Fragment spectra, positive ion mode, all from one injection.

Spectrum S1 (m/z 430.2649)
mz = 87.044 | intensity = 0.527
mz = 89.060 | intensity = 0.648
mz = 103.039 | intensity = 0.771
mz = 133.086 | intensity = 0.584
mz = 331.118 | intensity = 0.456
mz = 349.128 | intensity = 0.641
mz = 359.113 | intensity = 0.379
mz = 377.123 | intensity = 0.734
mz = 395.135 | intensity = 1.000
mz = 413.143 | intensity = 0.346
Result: Likely formula C18H36O10 ([M+NH4]+, ion C18H40NO10+). Much of the strong signal is not assigned to this ion. RT = 3.7 min

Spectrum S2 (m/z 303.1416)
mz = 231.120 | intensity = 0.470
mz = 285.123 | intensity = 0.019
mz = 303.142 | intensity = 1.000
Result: Likely formula C12H24O7 ([M+Na]+, ion C12H24NaO7+). Another ion of the same compound would help confirm this. (p = 0.87). RT = 3.7 min.
Peak formulas, by exact mass: m/z 231.120 C9H20NaO5+ loss of C3H4O2; m/z 303.142 precursor

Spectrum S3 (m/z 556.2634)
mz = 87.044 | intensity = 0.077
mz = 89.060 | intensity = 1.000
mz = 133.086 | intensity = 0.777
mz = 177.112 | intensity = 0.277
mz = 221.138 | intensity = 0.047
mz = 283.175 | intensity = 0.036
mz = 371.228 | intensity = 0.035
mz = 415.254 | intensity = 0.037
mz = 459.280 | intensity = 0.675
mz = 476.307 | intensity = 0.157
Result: Tentatively O=S(=O)(O)OCCOCCOCCOCCOCCOCCOCCOCCOCCOCCO (C20H42O14S, [M+NH4]+). Class: Organic sulfuric acids and derivatives. (p = 0.65). RT = 3.7 min.
Peak formulas, by exact mass: m/z 87.044 C4H7O2+; m/z 89.060 C4H9O2+; m/z 133.086 C6H13O3+; m/z 177.112 C8H17O4+; m/z 221.138 C10H21O5+; m/z 459.280 C20H43O11+ loss of H3NO3S
Chance of each structure for C20H42O14S [M+NH4]+: O=S(=O)(O)OCCOCCOCCOCCOCCOCCOCCOCCOCCOCCO (0.65); none of these (0.35)

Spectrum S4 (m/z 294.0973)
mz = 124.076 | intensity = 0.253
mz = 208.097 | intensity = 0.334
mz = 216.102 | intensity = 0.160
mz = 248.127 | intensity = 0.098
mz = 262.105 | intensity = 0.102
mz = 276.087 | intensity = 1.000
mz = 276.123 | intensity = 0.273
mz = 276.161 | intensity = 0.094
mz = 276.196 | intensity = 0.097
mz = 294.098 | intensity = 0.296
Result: Likely formula C14H15NO6 ([M+H]+, ion C14H16NO6+). (p = 0.71). RT = 3.7 min.
Peak formulas, by exact mass: m/z 124.076 C7H10NO+; m/z 208.097 C11H14NO3+ loss of C3H2O3; m/z 216.102 C13H14NO2+ loss of CH2O4; m/z 276.087 C14H14NO5+ loss of H2O; m/z 294.098 precursor

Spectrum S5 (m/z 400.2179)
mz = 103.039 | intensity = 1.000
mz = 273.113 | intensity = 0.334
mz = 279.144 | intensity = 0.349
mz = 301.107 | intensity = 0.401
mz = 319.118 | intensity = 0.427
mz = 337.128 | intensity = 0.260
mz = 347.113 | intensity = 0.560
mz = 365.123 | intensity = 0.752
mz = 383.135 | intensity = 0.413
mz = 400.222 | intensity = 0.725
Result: By mass alone: 103.039 C4H7O3+. RT = 3.5 min

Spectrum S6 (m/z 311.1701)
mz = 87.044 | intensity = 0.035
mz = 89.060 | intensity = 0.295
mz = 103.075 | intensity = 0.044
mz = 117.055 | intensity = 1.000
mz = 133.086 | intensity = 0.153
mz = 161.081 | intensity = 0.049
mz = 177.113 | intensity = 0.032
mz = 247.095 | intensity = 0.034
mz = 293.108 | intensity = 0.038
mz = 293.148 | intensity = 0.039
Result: [M+H]+ of C13H26O8; a weak lead is COC(=O)COCCOCCOCCOCCOCCO or something close to it. (p = 0.51). RT = 3.8 min.
Peak formulas, by exact mass: m/z 89.060 C4H9O2+; m/z 103.075 C5H11O2+; m/z 117.055 C5H9O3+; m/z 133.086 C6H13O3+; m/z 161.081 C7H13O4+
Chance of each structure for C13H26O8 [M+H]+: COC(=O)COCCOCCOCCOCCOCCO (0.11); none of these (0.89)

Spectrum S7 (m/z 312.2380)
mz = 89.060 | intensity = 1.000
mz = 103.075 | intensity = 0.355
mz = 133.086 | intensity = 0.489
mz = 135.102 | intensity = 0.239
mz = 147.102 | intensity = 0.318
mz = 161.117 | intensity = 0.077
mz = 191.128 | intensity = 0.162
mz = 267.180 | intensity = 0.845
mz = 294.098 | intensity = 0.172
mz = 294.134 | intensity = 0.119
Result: Likely formula C14H30O6 ([M+NH4]+, ion C14H34NO6+). (p = 0.81). RT = 3.7 min.
Peak formulas, by exact mass: m/z 89.060 C4H9O2+; m/z 103.075 C5H11O2+; m/z 133.086 C6H13O3+; m/z 135.102 C6H15O3+; m/z 147.102 C7H15O3+; m/z 161.117 C8H17O3+; m/z 267.180 C12H27O6+ loss of C2H7N

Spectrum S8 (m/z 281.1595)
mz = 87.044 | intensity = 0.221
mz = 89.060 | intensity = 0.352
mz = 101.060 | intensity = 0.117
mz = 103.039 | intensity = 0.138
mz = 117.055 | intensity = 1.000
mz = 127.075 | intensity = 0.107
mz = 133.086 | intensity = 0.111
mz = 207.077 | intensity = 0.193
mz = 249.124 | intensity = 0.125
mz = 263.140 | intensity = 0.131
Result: By mass alone: 133.086 C6H13O3+, 117.055 C5H9O3+, 103.039 C4H7O3+, 101.060 C5H9O2+, 89.060 C4H9O2+, 87.044 C4H7O2+. Formula candidates: C12H25O7+ 0.39. RT = 3.7 min

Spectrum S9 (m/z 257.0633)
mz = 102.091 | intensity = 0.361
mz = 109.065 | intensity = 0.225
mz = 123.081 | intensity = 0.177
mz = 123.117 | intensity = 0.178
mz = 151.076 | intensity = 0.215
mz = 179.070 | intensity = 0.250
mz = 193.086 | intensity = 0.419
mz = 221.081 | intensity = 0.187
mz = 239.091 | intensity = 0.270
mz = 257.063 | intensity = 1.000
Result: No confident match or formula. RT = 3.6 min

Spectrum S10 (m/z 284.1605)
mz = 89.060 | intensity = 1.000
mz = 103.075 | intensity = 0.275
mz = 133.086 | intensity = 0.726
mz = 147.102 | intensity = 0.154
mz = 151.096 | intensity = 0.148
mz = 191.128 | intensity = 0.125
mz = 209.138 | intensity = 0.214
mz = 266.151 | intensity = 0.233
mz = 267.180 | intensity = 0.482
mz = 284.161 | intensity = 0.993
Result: Best ion formula, uncertain: C13H22N3O4+. (p = 0.75). RT = 3.6 min.
Peak formulas, by exact mass: m/z 89.060 C4H9O2+; m/z 103.075 C5H11O2+; m/z 133.086 C6H13O3+; m/z 147.102 C7H15O3+; m/z 151.096 C6H15O4+; m/z 191.128 C9H19O4+ loss of C4H3N3; m/z 266.151 C13H20N3O3+ loss of H2O; m/z 284.161 precursor

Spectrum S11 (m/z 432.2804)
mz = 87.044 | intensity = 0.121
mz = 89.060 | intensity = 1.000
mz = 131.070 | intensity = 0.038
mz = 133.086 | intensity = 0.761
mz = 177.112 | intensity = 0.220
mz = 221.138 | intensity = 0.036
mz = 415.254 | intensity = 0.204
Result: Likely Nonaethylene glycol, OCCOCCOCCOCCOCCOCCOCCOCCOCCO (C18H38O10, [M+NH4]+). Class: Organooxygen compounds. (p = 0.87). RT = 3.5 min.
Peak formulas, by exact mass: m/z 87.044 C4H7O2+; m/z 89.060 C4H9O2+ (piece *CCOCCO); m/z 133.086 C6H13O3+ (piece *CCOCCOCCO); m/z 177.112 C8H17O4+ (piece *CCOCCOCCOCCO); m/z 415.254 C18H39O10+ loss of NH3
Chance of each structure for C18H38O10 [M+NH4]+: Nonaethylene glycol, OCCOCCOCCOCCOCCOCCOCCOCCOCCO (0.87); none of these (0.13)

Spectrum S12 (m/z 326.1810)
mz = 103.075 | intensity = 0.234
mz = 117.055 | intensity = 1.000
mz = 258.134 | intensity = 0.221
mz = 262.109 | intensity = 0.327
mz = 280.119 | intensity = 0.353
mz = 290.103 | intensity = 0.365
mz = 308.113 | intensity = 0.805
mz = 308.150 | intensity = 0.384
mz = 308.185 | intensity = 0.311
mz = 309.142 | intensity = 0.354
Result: By mass alone: 117.055 C5H9O3+, 103.075 C5H11O2+. RT = 3.5 min

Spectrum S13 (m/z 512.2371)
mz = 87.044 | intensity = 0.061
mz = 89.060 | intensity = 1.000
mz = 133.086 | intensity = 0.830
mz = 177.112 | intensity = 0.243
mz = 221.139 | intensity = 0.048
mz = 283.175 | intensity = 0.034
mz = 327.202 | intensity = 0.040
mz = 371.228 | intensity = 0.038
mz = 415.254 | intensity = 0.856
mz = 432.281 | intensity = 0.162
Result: Likely O=S(=O)(O)OCCOCCOCCOCCOCCOCCOCCOCCOCCO (C18H38O13S, [M+NH4]+). Class: Organic sulfuric acids and derivatives. (p = 0.72). RT = 3.5 min.
Peak formulas, by exact mass: m/z 87.044 C4H7O2+; m/z 89.060 C4H9O2+ (piece *CCOCCO); m/z 133.086 C6H13O3+ (piece *CCOCCOCCO); m/z 177.112 C8H17O4+ (piece *CCOCCOCCOCCO); m/z 221.139 C10H21O5+ (piece *CCOCCOCCOCCOCCO); m/z 327.202 C14H31O8+ (piece *OCCOCCOCCOCCOCCOCCOCCO); m/z 415.254 C18H39O10+ (piece *OCCOCCOCCOCCOCCOCCOCCOCCOCCO)
Chance of each structure for C18H38O13S [M+NH4]+: O=S(=O)(O)OCCOCCOCCOCCOCCOCCOCCOCCOCCO (0.72); none of these (0.28)

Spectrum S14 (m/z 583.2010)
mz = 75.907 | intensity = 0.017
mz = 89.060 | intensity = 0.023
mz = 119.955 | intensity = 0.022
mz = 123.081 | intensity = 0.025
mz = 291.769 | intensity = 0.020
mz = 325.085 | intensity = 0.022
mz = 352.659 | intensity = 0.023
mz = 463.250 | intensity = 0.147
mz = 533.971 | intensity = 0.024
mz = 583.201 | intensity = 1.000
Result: By mass alone: 123.081 C8H11O+, 89.060 C4H9O2+. RT = 3.8 min

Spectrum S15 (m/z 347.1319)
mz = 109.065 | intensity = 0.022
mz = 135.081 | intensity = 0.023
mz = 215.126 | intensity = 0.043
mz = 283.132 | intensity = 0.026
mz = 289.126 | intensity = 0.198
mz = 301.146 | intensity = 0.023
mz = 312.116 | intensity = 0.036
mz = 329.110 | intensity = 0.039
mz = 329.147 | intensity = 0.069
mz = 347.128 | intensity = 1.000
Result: Reads as metal adduct ion. (p = 0.51). RT = 3.7 min

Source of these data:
Source given for the study: environmental samples
MS platform: Q Exactive
Extract: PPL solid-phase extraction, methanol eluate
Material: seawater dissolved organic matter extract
Setting: dark incubation experiment
Title: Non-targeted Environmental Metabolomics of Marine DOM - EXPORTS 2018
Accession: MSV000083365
